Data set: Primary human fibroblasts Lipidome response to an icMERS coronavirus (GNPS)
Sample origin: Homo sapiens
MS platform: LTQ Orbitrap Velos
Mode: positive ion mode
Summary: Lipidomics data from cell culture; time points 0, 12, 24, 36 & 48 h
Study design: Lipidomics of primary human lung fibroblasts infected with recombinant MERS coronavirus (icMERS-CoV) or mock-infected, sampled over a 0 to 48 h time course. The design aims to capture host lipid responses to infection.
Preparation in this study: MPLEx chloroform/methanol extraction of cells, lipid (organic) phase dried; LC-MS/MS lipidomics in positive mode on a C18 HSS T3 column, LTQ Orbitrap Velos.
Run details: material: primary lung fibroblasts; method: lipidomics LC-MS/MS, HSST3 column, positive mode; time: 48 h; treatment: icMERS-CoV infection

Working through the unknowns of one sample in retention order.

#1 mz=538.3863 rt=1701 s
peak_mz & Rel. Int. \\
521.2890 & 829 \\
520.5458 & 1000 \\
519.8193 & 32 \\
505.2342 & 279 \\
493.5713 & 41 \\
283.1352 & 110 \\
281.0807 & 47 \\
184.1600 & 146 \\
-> Best ion formula, uncertain: C27H57NO7P+. This scan alone may not settle the call. Much of the strong signal is not assigned to this ion.

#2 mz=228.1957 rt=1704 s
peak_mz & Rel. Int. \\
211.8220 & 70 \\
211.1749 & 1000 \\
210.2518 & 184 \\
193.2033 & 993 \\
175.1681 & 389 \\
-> The ion is C13H26NO2+. This scan alone may not settle the call. Much of the strong signal is not assigned to this ion.

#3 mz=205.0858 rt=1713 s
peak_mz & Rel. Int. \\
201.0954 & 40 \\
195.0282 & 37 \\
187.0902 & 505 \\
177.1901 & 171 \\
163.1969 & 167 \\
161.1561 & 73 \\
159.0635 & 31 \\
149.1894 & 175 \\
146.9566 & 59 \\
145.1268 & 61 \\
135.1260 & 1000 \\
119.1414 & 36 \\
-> Best ion formula, uncertain: C12H13O3+. This scan alone may not settle the call. Much of the strong signal is not assigned to this ion.

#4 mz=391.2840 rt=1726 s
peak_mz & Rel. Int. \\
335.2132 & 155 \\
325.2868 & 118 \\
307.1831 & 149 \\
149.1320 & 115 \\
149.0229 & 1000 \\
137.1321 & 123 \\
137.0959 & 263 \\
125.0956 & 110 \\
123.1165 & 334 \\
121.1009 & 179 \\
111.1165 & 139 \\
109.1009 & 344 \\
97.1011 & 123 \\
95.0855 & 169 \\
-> Best ion formula, uncertain: C24H39O4+. Estimated probability 0.68.
Peak assignments: 95.0855: C7H11+ | 97.1011: C7H13+ | 109.1009: C8H13+ | 111.1165: C8H15+ | 121.1009: C9H13+ | 123.1165: C9H15+ | 125.0956: C8H13O+ | 137.0959: C9H13O+ | 137.1321: C10H17+ | 149.0229: C8H5O3+ | 149.1320: C11H17+

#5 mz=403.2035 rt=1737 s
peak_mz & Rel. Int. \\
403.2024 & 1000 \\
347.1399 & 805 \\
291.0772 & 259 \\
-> Best ion formula, uncertain: C23H32O4P+. Estimated probability 0.60.
Peak assignments: 291.0772: C15H16O4P+ | 347.1399: C19H24O4P+ | 403.2024: C23H32O4P+ precursor
Structure candidates for C23H31O4P [M+H]+, most likely first: Cc1cc2c(c(C(C)(C)C)c1)OP(=O)(O)Oc1c(cc(C)cc1C(C)(C)C)C2: 0.16 | none of these: 0.84

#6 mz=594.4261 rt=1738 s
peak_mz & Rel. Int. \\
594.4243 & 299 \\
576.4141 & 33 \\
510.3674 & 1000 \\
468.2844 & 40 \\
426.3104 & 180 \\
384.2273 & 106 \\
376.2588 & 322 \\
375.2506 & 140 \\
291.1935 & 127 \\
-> Formula candidates: C34H61NO5P+ (97% of fragment height).

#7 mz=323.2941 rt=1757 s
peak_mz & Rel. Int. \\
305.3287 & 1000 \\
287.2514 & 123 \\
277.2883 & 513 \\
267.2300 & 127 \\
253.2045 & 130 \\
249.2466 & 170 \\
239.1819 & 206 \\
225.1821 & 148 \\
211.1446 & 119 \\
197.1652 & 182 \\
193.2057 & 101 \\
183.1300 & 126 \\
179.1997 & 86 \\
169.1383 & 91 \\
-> The ion is C21H39O2+. This scan alone may not settle the call. Much of the strong signal is not assigned to this ion.

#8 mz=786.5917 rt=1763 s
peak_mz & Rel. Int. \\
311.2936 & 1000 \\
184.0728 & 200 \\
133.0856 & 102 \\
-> Best ion formula, uncertain: C40H84NO13+. Estimated probability 0.67.
Peak assignments: 133.0856: C6H13O3+ | 311.2936: C20H39O2+
Structure candidates for C40H80O13 [M+NH4]+, most likely first: CCCCCCCCCCCCCCCCCC(=O)OCCOCCOCCOCCOCCOCCOCCOCCOCCOCCOCCO: 0.45 | none of these: 0.55

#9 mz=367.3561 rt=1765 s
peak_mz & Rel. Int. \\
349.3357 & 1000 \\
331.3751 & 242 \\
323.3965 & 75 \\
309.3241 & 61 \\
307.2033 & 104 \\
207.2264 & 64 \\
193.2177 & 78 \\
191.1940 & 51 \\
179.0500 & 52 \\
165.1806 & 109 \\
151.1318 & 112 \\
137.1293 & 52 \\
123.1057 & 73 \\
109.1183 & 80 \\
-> Best ion formula, uncertain: C24H47O2+. This scan alone may not settle the call. Much of the strong signal is not assigned to this ion.

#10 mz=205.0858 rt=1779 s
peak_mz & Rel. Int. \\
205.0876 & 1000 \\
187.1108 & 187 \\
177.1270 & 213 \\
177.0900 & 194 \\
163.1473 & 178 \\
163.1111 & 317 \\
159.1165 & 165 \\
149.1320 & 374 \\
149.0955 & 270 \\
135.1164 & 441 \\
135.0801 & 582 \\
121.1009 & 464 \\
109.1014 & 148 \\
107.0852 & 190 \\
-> The ion is C12H13O3+.

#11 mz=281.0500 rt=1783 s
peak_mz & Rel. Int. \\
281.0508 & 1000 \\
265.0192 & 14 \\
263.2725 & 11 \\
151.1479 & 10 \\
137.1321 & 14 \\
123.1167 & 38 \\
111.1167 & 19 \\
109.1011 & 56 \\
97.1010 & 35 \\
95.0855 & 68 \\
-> Small ions: 95.0855 C7H11+.

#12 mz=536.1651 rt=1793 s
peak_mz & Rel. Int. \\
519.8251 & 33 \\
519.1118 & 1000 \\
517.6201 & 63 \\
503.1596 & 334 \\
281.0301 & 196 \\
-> Likely siloxane background ion. This scan alone may not settle the call. Estimated probability 0.93.

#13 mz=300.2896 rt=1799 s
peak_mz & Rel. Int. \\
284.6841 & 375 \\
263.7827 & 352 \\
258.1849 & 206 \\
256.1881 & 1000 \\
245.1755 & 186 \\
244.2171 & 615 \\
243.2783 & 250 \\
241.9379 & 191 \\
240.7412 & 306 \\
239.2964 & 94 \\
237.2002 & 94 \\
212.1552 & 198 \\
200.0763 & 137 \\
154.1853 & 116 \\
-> The ion is C18H38NO2+.

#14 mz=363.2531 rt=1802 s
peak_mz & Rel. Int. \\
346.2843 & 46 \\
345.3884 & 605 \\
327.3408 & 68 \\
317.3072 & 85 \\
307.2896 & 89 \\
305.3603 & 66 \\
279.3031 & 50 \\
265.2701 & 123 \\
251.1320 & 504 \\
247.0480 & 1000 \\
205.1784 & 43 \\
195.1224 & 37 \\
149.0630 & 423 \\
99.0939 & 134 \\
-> The ion is C20H36NaO4+. This scan alone may not settle the call. Much of the strong signal is not assigned to this ion.

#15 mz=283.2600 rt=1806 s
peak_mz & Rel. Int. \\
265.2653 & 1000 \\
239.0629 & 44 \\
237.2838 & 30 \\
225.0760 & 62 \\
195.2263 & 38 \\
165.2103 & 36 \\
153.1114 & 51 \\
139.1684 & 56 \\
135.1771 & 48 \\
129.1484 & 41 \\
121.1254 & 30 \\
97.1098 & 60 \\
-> Best ion formula, uncertain: C18H35O2+. This scan alone may not settle the call.

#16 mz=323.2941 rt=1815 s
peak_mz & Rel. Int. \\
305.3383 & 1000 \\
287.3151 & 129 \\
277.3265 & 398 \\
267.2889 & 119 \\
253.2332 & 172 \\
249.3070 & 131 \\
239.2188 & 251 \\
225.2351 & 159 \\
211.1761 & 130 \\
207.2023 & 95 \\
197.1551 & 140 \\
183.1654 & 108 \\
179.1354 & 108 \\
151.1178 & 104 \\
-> The ion is C21H39O2+. This scan alone may not settle the call. Much of the strong signal is not assigned to this ion.

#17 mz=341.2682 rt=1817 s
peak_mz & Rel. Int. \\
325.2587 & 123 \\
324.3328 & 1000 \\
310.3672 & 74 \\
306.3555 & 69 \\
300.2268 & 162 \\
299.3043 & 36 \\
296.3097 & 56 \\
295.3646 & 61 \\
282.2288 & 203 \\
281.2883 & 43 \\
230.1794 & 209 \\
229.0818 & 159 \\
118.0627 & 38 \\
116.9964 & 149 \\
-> Best ion formula, uncertain: C20H37O4+. Another ion of the same compound would help confirm this. Much of the strong signal is not assigned to this ion.

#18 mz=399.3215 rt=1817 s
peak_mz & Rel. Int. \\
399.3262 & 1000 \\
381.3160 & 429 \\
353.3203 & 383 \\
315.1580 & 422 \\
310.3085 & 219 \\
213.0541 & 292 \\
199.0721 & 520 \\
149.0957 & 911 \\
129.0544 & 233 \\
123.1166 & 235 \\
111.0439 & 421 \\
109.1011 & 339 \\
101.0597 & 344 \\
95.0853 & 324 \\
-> Small ions: 123.1166 C9H15+, 109.1011 C8H13+, 95.0853 C7H11+.

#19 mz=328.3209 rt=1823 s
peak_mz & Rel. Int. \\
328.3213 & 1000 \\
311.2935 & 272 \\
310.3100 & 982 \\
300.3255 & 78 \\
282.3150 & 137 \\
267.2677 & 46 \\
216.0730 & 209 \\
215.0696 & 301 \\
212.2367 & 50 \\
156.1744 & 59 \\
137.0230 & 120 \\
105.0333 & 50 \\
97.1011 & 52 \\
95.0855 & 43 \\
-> [M+H]+ of C20H41NO2; probably NAE 18:0, CCCCCCCCCCCCCCCCCC(=O)NCCO or a near isomer. Estimated probability 0.86.
Peak assignments: 95.0855: C7H11+ | 97.1011: C7H13+ | 156.1744: C10H22N+ | 212.2367: C14H30N+ | 267.2677: C18H35O+ | 282.3150: C19H40N+ | 300.3255: C19H42NO+ | 310.3100: C20H40NO+ | 311.2935: C20H39O2+ | 328.3213: C20H42NO2+ precursor
Structure candidates for C20H41NO2 [M+H]+, most likely first: NAE 18:0, CCCCCCCCCCCCCCCCCC(=O)NCCO: 0.34 | none of these: 0.66

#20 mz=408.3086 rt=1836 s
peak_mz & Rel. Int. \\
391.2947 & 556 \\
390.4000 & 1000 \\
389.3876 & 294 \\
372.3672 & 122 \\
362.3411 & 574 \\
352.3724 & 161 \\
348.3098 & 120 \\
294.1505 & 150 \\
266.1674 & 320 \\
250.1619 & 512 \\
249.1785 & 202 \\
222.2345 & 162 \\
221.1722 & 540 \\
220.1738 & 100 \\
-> Best ion formula, uncertain: C24H42NO4+. This scan alone may not settle the call. Much of the strong signal is not assigned to this ion.

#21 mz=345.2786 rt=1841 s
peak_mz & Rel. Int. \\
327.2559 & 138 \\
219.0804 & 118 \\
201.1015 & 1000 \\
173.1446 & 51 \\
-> Best ion formula, uncertain: C23H37O2+. This scan alone may not settle the call. Much of the strong signal is not assigned to this ion.

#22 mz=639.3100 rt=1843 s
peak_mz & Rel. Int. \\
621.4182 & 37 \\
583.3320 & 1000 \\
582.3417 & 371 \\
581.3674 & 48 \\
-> Best ion formula, uncertain: C44H39N4O+. This scan alone may not settle the call. Much of the strong signal is not assigned to this ion.

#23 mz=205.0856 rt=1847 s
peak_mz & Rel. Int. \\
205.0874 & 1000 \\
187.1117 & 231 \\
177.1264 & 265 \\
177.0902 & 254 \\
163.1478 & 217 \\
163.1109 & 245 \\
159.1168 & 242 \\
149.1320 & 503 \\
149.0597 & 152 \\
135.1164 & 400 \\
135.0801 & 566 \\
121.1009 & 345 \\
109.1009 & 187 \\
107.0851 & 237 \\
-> The ion is C12H13O3+.

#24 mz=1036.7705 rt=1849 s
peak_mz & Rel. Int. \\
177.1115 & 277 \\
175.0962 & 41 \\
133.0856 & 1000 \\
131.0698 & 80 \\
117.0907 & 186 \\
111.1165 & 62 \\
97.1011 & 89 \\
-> Ion C52H110NO18+, likely [M+NH4]+ of C52H106O18; structure open. Estimated probability 0.78.
Peak assignments: 97.1011: C7H13+ | 111.1165: C8H15+ | 117.0907: C6H13O2+ | 131.0698: C6H11O3+ | 133.0856: C6H13O3+ | 175.0962: C8H15O4+ | 177.1115: C8H17O4+
Structure candidates for C52H106O18 [M+NH4]+, most likely first: CCCCCCCCCCCCCCCCCCOCCOCCOCCOCCOCCOCCOCCOCCOCCOCCOCCOCCOCCOCCOCCOCCOCCO: 0.30 | none of these: 0.70

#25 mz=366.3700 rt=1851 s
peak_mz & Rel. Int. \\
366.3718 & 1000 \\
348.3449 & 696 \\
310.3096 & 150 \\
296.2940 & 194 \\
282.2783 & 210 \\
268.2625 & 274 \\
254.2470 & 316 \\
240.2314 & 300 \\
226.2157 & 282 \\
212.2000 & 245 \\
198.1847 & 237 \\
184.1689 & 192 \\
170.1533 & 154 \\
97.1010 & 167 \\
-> The ion is C24H48NO+. Estimated probability 1.00.
Peak assignments: 97.1010: C7H13+ | 170.1533: C10H20NO+ | 184.1689: C11H22NO+ | 198.1847: C12H24NO+ | 212.2000: C13H26NO+ | 226.2157: C14H28NO+ | 240.2314: C15H30NO+ | 254.2470: C16H32NO+ | 268.2625: C17H34NO+ | 282.2783: C18H36NO+ | 296.2940: C19H38NO+ | 310.3096: C20H40NO+ | 366.3718: C24H48NO+ precursor

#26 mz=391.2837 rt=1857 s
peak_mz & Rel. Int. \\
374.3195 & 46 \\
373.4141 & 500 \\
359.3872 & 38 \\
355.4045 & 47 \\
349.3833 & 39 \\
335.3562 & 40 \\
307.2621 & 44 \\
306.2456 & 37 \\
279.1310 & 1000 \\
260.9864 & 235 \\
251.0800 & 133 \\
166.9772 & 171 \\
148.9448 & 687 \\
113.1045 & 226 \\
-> Best ion formula, uncertain: C24H39O4+. This scan alone may not settle the call. Much of the strong signal is not assigned to this ion.

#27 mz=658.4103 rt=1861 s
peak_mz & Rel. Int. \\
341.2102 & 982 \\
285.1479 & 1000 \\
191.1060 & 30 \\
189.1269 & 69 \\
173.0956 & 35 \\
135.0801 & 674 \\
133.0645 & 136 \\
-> Ion C41H56NO6+, likely [M+NH4]+ of C41H52O6; structure open. Estimated probability 0.87.
Peak assignments: 133.0645: C9H9O+ | 135.0801: C9H11O+ | 189.1269: C13H17O+ | 285.1479: C18H21O3+ | 341.2102: C22H29O3+
Structure candidates for C41H52O6 [M+NH4]+, most likely first: CC(C)(C)c1ccc(OCC(O)COc2ccc(C(C)(C)c3ccc(OCC(O)COc4ccc(C(C)(C)C)cc4)cc3)cc2)cc1 (in silico): 0.22 | none of these: 0.78

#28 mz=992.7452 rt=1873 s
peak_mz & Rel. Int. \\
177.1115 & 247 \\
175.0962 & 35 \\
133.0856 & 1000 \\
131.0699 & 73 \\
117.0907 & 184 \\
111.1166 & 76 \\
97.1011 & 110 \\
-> [M+NH4]+ of C50H102O17; a weak lead is CCCCCCCCCCCCCCCCCCOCCOCCOCCOCCOCCOCCOCCOCCOCCOCCOCCOCCOCCOCCOCCOCCO or something close to it. Estimated probability 0.52.
Peak assignments: 97.1011: C7H13+ | 111.1166: C8H15+ | 117.0907: C6H13O2+ | 131.0699: C6H11O3+ | 133.0856: C6H13O3+ | 177.1115: C8H17O4+
Structure candidates for C50H102O17 [M+NH4]+, most likely first: CCCCCCCCCCCCCCCCCCOCCOCCOCCOCCOCCOCCOCCOCCOCCOCCOCCOCCOCCOCCOCCOCCO: 0.31 | CC(C)CCCCCCCCCCCCCCCOCCOCCOCCOCCOCCOCCOCCOCCOCCOCCOCCOCCOCCOCCOCCOCCO: 0.05 | none of these: 0.64

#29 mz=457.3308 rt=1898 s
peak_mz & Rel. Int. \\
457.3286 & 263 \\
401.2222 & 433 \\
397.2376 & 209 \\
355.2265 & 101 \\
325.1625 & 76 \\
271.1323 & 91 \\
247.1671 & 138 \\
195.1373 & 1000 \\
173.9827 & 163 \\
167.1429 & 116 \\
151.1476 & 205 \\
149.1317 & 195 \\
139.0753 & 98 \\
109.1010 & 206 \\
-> Best ion formula, uncertain: C29H45O4+. The call may need more than this one scan. Estimated probability 0.57.
Peak assignments: 109.1010: C8H13+ | 139.0753: C8H11O2+ | 149.1317: C11H17+ | 151.1476: C11H19+ | 167.1429: C11H19O+ | 195.1373: C12H19O2+ | 247.1671: C16H23O2+ | 271.1323: C17H19O3+ | 355.2265: C23H31O3+ | 457.3286: C29H45O4+ precursor
